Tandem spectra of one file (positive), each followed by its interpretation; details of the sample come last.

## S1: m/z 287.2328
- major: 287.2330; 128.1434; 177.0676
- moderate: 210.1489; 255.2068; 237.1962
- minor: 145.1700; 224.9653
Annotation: Mass differences fit CH4O to 255.2068. No formula scored well. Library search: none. RT 36.6 min.

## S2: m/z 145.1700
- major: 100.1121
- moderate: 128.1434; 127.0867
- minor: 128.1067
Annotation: Tentative composition C8H21N2+. This spectrum alone may not be enough to confirm it. RT 43.2 min.
Annotated peaks: m/z 100.1121 C6H14N+ (loss of C2H7N); m/z 128.1434 C8H18N+ (loss of NH3)

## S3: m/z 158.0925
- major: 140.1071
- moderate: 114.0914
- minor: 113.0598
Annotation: Tentative composition C6H12N3O2+. Some main peaks are unassigned, so the spectrum may be mixed. RT 38.9 min.

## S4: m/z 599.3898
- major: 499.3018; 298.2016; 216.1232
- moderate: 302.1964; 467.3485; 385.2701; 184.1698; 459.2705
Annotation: Mass differences fit C5H8O4 to 467.3485. Tentative formulas, best first: C31H55N2O9+ (score 0.14, explains 100%). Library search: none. RT 38.8 min.

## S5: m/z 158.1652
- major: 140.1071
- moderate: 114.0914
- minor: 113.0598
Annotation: Tentative composition C8H20N3+. This spectrum alone may not be enough to confirm it. Some main peaks are unassigned, so the spectrum may be mixed. RT 37.7 min.

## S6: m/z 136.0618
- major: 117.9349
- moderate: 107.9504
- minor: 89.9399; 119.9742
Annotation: Tentative composition C5H6N5+. Some main peaks are unassigned, so the spectrum may be mixed. RT 36.0 min.

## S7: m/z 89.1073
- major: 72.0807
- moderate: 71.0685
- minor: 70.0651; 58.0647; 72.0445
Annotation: Tentatively Putrescine, NCCCCN or a related isomer (C4H12N2, [M+H]+). Class: Organonitrogen compounds. RT 40.3 min.
Annotated peaks: m/z 58.0647 C3H8N+ (loss of CH5N); m/z 72.0807 C4H10N+ (loss of NH3)
Candidates for C4H12N2 [M+H]+, with the chance of each: Putrescine, NCCCCN (44%); not listed (56%)

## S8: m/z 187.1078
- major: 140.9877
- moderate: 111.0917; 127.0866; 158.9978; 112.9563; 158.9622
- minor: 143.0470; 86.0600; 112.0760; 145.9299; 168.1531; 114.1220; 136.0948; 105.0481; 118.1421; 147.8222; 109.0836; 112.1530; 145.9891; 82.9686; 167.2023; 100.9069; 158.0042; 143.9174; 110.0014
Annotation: Tentative composition C8H15N2O3+. Some main peaks are unassigned, so the spectrum may be mixed. RT 35.5 min.

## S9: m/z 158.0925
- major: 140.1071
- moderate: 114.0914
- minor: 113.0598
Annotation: Tentative composition C6H12N3O2+. Some main peaks are unassigned, so the spectrum may be mixed. RT 43.9 min.

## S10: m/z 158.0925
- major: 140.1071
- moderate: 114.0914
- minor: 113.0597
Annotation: Tentative composition C6H12N3O2+. Some main peaks are unassigned, so the spectrum may be mixed. RT 37.8 min.

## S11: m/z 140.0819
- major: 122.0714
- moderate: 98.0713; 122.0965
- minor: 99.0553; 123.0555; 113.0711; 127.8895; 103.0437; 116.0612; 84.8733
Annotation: Mass differences fit H2O to 122.0714, C2H2O to 98.0713. Tentative formulas, best first: C6H10N3O+ (score 0.89, explains 46%). The first would be C6H9N3O as [M+H]+. If C6H10N3O+: peaks explained: 123.0555 C6H7N2O+, 122.0714 C6H8N3+, 113.0711 C5H9N2O+, 99.0553 C4H7N2O+, 98.0713 C4H8N3+. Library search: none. RT 40.6 min.

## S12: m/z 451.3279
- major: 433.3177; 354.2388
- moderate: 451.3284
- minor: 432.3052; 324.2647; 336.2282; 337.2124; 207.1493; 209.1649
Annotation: Tentative composition C24H43N4O4+. RT 45.0 min.
Annotated peaks: m/z 207.1493 C12H19N2O+; m/z 209.1649 C12H21N2O+; m/z 324.2647 C18H34N3O2+; m/z 336.2282 C18H30N3O3+; m/z 337.2124 C18H29N2O4+; m/z 354.2388 C18H32N3O4+ (loss of C6H11N); m/z 433.3177 C24H41N4O3+ (loss of H2O); m/z 451.3284 precursor
Candidates for C24H42N4O4 [M+H]+, with the chance of each: O=C1CCCCC(=O)NCCCCCCNC(=O)CCCCC(=O)NCCCCC=CN1 (in silico) (12%); not listed (88%)

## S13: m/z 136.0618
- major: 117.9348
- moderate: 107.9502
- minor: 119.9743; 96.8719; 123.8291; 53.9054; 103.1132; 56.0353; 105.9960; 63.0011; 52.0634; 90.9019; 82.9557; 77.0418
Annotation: Tentative composition C5H6N5+. Some main peaks are unassigned, so the spectrum may be mixed. RT 37.1 min.

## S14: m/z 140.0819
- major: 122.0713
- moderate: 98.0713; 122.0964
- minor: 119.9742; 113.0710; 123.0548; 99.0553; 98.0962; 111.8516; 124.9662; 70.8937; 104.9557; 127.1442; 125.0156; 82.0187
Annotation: Mass differences fit H2O to 122.0713, C2H2O to 98.0713. Tentative formulas, best first: C6H10N3O+ (score 0.88, explains 48%). The first would be C6H9N3O as [M+H]+. If C6H10N3O+: assigned ions: 123.0548 C6H7N2O+, 122.0713 C6H8N3+, 113.0710 C5H9N2O+, 99.0553 C4H7N2O+, 98.0713 C4H8N3+. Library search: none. RT 38.1 min.

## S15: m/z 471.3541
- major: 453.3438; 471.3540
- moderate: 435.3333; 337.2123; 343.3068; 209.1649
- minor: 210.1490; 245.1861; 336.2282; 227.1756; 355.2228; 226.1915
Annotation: Tentatively NCCCCCCNC(=O)CCCCC(=O)NCCCCCCNC(=O)CCCCC(=O)O or a related isomer (C24H46N4O5, [M+H]+). Class: Fatty Acyls. RT 40.1 min.
Annotated peaks: m/z 209.1649 C12H21N2O+; m/z 210.1490 C12H20NO2+; m/z 226.1915 C12H24N3O+; m/z 227.1756 C12H23N2O2+; m/z 245.1861 C12H25N2O3+; m/z 336.2282 C20H32O4+•; m/z 343.3068 C18H39N4O2+; m/z 355.2228 C18H31N2O5+; m/z 435.3333 C24H43N4O3+ (loss of 2 H2O); m/z 453.3438 C24H45N4O4+ (loss of H2O); m/z 471.3540 precursor
Candidates for C24H46N4O5 [M+H]+, with the chance of each: NCCCCCCNC(=O)CCCCC(=O)NCCCCCCNC(=O)CCCCC(=O)O (44%); not listed (56%)

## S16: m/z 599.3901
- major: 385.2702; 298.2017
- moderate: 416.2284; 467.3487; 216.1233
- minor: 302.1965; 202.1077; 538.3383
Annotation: Mass differences fit C5H8O4 to 467.3487. Tentative formulas, best first: C31H55N2O9+ (score 0.12, explains 100%). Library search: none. RT 40.8 min.

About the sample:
Source given for the study: environmental samples
MS platform: LTQ Orbitrap Velos Pro
Treatment: DBNPA biocide
Material: stream water
Health: hydraulic fracturing unimpacted
Time: day 21
Setting: West Elk stream
Microcosm type: biotic
Study: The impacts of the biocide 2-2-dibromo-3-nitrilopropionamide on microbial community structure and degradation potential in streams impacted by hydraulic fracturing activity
